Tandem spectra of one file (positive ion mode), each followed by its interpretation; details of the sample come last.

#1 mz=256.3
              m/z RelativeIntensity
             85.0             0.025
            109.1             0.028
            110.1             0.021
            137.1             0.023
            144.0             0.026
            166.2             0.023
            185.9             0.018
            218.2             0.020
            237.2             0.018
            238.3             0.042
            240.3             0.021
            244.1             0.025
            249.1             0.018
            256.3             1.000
Best ion formula, uncertain: C16H34NO+. Retention time: 9.2 min.

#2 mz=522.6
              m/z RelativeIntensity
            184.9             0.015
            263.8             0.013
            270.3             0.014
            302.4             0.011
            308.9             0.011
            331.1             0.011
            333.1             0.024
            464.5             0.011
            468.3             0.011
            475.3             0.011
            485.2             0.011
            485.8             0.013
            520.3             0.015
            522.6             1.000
Best ion formula, uncertain: C36H76N+. A better scan would help confirm this. Retention time: 9.2 min.

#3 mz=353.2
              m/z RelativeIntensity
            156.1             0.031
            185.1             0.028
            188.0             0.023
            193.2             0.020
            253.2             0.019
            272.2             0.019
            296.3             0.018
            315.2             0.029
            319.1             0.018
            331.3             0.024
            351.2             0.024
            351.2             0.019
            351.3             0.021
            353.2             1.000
Ion formula C22H34NaO2+; adduct and structure open. This ion alone may not settle the call. Retention time: 9.3 min.

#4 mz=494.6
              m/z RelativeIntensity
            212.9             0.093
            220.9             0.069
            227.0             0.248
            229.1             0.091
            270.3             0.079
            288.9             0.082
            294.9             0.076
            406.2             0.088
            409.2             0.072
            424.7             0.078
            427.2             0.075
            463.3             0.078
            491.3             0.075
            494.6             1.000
Best ion formula, uncertain: C34H72N+. A better scan would help confirm this. Retention time: 9.4 min.

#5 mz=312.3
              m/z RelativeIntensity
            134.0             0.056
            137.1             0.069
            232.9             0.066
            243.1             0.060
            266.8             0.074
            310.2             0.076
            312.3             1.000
Best ion formula, uncertain: C20H42NO+. A better scan would help confirm this. Retention time: 9.5 min.

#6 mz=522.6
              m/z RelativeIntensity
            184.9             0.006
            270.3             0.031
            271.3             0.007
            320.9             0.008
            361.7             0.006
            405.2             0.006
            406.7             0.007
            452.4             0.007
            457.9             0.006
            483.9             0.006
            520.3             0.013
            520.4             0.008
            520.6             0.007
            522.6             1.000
Best ion formula, uncertain: C36H76N+. Retention time: 9.7 min.

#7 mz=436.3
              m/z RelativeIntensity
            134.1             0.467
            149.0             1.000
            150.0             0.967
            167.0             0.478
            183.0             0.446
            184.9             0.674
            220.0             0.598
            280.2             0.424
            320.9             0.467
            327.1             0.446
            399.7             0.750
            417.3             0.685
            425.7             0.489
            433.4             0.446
Best ion formula, uncertain: C26H46NO4+. Retention time: 10.1 min.

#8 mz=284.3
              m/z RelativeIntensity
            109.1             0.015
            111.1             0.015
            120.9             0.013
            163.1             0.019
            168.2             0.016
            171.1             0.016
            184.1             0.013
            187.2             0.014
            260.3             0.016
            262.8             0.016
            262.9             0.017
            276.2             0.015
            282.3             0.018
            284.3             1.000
Best ion formula, uncertain: C18H38NO+. Retention time: 10.2 min.

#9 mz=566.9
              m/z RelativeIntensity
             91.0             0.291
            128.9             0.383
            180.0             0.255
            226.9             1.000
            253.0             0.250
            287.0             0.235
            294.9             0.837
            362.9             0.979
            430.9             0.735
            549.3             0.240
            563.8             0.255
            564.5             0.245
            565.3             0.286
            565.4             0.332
Reads as inorganic or metal-containing ion. A better scan would help confirm this. Retention time: 10.4 min.

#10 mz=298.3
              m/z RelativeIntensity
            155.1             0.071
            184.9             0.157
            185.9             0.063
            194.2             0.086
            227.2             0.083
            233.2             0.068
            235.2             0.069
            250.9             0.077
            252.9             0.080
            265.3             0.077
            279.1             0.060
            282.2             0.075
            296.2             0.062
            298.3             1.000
Best ion formula, uncertain: C19H40NO+. A better scan would help confirm this. Retention time: 10.5 min.

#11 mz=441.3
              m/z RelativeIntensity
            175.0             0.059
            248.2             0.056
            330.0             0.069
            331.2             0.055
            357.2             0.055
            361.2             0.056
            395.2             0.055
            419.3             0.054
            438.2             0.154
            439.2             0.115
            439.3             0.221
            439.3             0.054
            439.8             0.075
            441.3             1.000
Best ion formula, uncertain: C26H42NaO4+. A better scan would help confirm this. Retention time: 10.5 min.

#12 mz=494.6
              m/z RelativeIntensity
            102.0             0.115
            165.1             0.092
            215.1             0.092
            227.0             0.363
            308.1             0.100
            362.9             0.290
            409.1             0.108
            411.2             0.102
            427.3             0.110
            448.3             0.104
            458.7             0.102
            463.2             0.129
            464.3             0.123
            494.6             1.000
Best ion formula, uncertain: C34H72N+. A better scan would help confirm this. Retention time: 10.5 min.

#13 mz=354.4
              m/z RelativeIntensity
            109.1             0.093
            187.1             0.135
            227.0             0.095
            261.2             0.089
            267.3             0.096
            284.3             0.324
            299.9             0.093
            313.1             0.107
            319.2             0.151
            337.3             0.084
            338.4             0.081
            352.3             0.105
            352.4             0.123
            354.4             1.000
Best ion formula, uncertain: C23H48NO+. A better scan would help confirm this. Retention time: 10.6 min.

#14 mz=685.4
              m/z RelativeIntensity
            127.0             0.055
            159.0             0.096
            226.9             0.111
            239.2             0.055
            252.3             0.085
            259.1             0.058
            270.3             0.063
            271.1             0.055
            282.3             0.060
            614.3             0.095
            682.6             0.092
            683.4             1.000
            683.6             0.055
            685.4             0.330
Best ion formula, uncertain: C42H63NaO4P+. This ion alone may not settle the call. Retention time: 10.8 min.

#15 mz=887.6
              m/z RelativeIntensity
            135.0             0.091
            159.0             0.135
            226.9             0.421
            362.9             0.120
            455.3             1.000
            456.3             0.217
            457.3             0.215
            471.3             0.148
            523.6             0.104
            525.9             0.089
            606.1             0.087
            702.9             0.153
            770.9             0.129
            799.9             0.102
Best ion formula, uncertain: C54H88NaO8+. A better scan would help confirm this. Retention time: 11.0 min.

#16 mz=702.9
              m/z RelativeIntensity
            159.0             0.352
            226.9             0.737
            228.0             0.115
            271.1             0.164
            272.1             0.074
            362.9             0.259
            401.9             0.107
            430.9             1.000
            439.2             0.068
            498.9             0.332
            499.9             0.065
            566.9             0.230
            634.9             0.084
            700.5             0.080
Reads as salt cluster ion (C10H6O16F6Na9+). Retention time: 11.0 min.

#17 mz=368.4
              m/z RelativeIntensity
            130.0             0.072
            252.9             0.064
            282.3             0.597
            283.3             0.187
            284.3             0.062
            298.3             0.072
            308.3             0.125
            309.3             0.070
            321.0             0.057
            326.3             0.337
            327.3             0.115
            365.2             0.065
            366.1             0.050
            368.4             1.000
Best ion formula, uncertain: C23H46NO2+. Retention time: 11.3 min.

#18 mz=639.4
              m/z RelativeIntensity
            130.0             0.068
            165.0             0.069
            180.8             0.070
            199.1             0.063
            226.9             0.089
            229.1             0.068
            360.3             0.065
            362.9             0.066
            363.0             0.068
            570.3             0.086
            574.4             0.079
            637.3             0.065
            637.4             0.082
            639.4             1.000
Best ion formula, uncertain: C33H60NaO10+. A better scan would help confirm this. Retention time: 11.4 min.

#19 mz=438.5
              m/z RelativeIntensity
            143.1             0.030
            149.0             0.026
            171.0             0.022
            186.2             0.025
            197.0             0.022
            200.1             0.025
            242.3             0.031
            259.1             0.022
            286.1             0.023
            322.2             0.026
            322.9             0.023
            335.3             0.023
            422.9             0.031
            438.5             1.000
Best ion formula, uncertain: C30H64N+. A better scan would help confirm this. Retention time: 11.4 min.

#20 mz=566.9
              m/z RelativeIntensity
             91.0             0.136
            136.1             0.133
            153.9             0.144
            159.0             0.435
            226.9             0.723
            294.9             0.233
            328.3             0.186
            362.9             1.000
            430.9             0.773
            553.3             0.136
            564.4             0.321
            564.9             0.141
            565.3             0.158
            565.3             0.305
Reads as inorganic or metal-containing ion. A better scan would help confirm this. Retention time: 11.4 min.

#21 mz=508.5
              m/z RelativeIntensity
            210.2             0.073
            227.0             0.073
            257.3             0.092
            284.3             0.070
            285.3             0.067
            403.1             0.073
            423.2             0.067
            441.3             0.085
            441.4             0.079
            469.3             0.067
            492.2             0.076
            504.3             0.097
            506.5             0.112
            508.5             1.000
Best ion formula, uncertain: C34H70NO+. A better scan would help confirm this. Retention time: 11.6 min.

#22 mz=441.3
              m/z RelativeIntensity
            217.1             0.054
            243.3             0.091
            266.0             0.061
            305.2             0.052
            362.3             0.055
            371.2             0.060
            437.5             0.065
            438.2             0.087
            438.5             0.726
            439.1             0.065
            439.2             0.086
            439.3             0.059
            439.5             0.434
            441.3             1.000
Best ion formula, uncertain: C26H42NaO4+. A better scan would help confirm this. Retention time: 11.7 min.

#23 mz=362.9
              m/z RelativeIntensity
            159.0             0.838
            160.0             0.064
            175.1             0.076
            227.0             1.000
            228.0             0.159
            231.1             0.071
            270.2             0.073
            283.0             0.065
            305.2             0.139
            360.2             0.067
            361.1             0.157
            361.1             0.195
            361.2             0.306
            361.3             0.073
Reads as inorganic or metal-containing ion. Retention time: 11.8 min.

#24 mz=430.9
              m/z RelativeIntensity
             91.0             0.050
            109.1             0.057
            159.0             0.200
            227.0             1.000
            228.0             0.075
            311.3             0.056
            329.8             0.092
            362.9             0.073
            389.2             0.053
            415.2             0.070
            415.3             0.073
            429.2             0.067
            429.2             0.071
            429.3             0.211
Reads as inorganic or metal-containing ion. Retention time: 11.8 min.

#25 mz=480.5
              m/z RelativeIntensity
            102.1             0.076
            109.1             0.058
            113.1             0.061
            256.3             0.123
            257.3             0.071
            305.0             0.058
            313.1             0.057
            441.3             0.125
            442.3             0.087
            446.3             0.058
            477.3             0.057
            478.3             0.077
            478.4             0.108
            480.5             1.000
Best ion formula, uncertain: C32H66NO+. A better scan would help confirm this. Retention time: 11.9 min.

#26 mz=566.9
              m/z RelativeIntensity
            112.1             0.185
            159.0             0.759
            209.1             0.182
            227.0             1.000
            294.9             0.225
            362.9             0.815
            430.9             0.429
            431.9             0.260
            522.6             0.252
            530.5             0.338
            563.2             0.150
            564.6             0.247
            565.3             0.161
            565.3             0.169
Reads as inorganic or metal-containing ion. A better scan would help confirm this. Retention time: 12.0 min.

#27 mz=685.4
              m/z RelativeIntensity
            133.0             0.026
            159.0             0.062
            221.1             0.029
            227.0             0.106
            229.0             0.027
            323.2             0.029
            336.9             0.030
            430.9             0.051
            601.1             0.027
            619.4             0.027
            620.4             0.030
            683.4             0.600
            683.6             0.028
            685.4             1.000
Ion formula C42H63NaO4P+; adduct and structure open. This ion alone may not settle the call. Retention time: 12.0 min.

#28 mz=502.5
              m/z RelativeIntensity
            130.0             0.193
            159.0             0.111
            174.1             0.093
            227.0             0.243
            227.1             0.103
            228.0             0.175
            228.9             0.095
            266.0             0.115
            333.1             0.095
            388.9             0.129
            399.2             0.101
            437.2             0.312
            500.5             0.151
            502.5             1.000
Best ion formula, uncertain: C32H65NNaO+. This ion alone may not settle the call. Retention time: 12.0 min.

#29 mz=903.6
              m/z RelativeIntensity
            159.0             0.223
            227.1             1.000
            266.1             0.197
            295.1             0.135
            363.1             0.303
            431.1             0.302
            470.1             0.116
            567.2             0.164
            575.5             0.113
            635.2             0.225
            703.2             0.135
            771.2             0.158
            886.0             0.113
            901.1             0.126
C55H75N4O7+; most likely C55H74N4O7 as [M+H]+. No structure assigned. A better scan would help confirm this. Retention time: 12.1 min.

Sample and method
Sample origin: Cyanobacteria
Mass spectrometer: maXis
Preparation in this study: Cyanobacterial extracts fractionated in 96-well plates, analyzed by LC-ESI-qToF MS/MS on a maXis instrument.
Method: LC-ESI-qToF MS/MS, maXis
Data set: Cyanobacteria
MassIVE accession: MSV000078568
